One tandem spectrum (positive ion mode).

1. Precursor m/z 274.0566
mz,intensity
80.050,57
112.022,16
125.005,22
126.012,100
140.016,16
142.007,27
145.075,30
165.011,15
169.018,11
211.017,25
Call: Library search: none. No formula scored well. Small ions: 80.050 C5H6N+. Retention 124 s.

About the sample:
Organism: Homo sapiens
MS platform: maXis
Clinical group: preterm infant
Method: C18 RP-UHPLC, positive mode, Bruker maXis
Material: infant stool
Dataset: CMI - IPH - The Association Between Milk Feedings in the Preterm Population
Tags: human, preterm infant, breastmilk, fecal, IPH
